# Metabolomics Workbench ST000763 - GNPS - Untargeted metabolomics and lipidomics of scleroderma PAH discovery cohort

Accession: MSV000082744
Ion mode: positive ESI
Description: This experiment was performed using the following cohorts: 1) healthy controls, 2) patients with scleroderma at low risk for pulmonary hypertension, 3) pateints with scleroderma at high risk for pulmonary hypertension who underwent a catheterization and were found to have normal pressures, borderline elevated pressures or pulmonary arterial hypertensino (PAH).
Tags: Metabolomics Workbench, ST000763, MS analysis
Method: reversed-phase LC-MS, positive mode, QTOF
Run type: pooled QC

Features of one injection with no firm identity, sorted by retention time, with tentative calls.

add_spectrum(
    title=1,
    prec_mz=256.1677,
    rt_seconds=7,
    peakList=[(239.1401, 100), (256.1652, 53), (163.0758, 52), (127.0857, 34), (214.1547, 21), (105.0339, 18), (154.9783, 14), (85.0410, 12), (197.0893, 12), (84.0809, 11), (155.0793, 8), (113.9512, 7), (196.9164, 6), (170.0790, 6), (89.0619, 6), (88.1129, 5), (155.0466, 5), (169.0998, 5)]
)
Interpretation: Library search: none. No confident formula. Fragments with one fitting formula: 88.1129 C5H14N+, 84.0809 C5H10N+.

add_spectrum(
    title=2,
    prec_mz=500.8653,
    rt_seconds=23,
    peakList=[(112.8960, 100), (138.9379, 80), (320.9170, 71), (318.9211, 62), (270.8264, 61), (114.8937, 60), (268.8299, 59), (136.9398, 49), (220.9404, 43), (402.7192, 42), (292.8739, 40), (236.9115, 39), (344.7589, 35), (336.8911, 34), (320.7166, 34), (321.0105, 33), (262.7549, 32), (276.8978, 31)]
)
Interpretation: Likely inorganic or metal-containing ion.

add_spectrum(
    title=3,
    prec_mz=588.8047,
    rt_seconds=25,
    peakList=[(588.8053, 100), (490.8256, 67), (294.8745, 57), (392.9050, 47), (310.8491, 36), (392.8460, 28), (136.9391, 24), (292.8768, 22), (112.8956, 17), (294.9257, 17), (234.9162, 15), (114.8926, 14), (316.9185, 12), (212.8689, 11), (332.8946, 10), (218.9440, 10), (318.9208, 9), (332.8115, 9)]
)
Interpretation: Likely inorganic or metal-containing ion.

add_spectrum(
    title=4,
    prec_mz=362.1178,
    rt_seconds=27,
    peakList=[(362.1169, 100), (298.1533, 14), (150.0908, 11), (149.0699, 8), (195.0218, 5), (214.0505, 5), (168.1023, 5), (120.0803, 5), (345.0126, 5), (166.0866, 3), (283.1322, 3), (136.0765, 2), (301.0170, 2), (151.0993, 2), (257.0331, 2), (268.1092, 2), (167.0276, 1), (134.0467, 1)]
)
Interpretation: C17H19N3O4S, seen as [M+H]+; assigned to Omeprazole sulfone, COc1ccc2nc(S(=O)(=O)Cc3ncc(C)c(OC)c3C)[nH]c2c1. Likely class: Benzimidazoles.
Structure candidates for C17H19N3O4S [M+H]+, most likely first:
  Omeprazole sulfone, COc1ccc2nc(S(=O)(=O)Cc3ncc(C)c(OC)c3C)[nH]c2c1 0.92
  none of these 0.08
Peak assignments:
  m/z 362.1169 C17H20N3O4S+ precursor
  m/z 283.1322 C16H17N3O2+•
  m/z 268.1092 C15H14N3O2+
  m/z 214.0505 C12H8NO3+
  m/z 195.0218 C8H7N2O2S+
  m/z 168.1023 C9H14NO2+
  m/z 167.0276 C7H7N2OS+
  m/z 166.0866 C9H12NO2+
  m/z 151.0993 C9H13NO+•
  m/z 150.0908 C9H12NO+ (*Cc1ncc(C)c(OC)c1C)
  m/z 136.0765 C8H10NO+ (*c1ncc(C)c(OC)c1C)
  m/z 120.0803 C8H10N+

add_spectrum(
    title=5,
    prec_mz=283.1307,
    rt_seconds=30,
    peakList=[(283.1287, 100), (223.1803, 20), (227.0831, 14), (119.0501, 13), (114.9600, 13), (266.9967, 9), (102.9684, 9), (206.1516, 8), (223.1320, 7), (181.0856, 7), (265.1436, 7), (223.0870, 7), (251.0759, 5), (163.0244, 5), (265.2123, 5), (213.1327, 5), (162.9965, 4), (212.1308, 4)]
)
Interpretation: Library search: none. No confident formula.

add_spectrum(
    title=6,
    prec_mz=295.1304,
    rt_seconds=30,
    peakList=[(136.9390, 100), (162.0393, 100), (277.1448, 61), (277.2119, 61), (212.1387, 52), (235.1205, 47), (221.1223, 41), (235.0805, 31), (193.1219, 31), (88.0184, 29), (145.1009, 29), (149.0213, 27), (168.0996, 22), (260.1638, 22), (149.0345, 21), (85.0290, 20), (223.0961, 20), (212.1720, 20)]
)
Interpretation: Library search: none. No confident formula. Fragments with one fitting formula: 145.1009 C11H13+, 85.0290 C4H5O2+.

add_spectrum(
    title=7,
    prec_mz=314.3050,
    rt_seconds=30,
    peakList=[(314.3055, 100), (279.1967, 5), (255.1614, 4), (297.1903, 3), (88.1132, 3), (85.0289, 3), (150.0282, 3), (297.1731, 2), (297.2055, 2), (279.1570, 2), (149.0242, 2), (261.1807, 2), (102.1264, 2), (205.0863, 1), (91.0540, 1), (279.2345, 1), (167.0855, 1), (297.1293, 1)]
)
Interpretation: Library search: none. No confident formula. Fragments with one fitting formula: 91.0540 C7H7+, 85.0289 C4H5O2+.

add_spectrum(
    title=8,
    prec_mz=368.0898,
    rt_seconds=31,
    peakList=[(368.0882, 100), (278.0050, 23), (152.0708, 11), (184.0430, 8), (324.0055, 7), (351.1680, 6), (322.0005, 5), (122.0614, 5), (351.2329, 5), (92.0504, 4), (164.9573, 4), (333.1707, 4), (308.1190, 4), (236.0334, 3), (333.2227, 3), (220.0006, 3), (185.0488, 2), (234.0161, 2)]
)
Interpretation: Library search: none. Ranked ion formulas (unconfirmed): C16H19FN3O2S2+ (score 0.69, explains 55%). If right, neutral C16H18FN3O2S2, [M+H]+. Assuming C16H19FN3O2S2+: peaks explained: 278.0050 C11H8N3O2S2+, 184.0430 C8H10NO2S+, 152.0708 C8H10NO2+, 122.0614 C4H9FNO2+.

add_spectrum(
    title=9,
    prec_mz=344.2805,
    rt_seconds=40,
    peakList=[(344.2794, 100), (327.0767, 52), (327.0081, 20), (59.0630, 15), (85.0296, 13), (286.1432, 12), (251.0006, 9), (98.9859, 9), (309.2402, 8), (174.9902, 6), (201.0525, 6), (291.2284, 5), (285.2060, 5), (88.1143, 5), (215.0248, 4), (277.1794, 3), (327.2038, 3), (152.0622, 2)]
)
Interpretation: The ion is C19H38NO4+.

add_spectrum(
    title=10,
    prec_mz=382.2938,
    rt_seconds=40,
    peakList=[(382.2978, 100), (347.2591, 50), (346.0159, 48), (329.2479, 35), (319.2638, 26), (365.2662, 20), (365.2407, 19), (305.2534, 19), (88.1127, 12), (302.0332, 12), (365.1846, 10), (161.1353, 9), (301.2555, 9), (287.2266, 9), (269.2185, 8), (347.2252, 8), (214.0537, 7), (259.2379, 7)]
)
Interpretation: Best ion formula, uncertain: C22H40NO4+.

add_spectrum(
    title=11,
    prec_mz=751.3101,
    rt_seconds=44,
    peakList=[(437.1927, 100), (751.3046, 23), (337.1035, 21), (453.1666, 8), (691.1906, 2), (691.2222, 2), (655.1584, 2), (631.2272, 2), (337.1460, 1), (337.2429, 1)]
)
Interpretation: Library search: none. No confident formula.

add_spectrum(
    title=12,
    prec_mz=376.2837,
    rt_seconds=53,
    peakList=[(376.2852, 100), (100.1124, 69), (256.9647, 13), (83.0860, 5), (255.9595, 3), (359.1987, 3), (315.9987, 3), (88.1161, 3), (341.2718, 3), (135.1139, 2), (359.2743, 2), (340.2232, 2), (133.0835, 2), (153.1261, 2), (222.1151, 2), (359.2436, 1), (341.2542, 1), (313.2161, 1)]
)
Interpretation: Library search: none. Ranked ion formulas (unconfirmed): C23H38NO3+ (score 0.29, explains 36%). Fragments with one fitting formula: 100.1124 C6H14N+, 83.0860 C6H11+.

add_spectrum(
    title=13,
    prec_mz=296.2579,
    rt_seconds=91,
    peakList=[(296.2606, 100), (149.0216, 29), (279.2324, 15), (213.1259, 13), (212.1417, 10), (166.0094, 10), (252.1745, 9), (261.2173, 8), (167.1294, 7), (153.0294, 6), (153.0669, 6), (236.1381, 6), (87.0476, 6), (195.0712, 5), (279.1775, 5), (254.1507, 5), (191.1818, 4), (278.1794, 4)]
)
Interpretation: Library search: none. No confident formula. Mass differences fit NH3 to 279.2324.

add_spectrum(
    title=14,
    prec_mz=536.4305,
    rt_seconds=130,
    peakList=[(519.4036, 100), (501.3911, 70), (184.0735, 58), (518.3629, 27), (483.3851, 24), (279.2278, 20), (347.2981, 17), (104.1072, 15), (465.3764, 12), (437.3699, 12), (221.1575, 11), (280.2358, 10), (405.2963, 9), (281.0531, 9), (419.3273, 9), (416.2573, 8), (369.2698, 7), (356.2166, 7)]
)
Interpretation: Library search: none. No confident formula. Mass differences fit NH3 to 519.4036. Fragments with one fitting formula: 104.1072 C5H14NO+.

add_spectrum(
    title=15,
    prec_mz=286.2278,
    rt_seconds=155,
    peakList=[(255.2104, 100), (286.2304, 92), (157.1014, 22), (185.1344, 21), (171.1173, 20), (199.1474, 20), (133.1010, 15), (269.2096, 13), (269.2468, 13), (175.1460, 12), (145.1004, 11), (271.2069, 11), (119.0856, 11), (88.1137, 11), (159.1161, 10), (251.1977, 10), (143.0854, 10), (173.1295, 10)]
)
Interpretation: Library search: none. No confident formula. Fragments with one fitting formula: 171.1173 C13H15+, 157.1014 C12H13+, 143.0854 C11H11+, 133.1010 C10H13+, 119.0856 C9H11+.
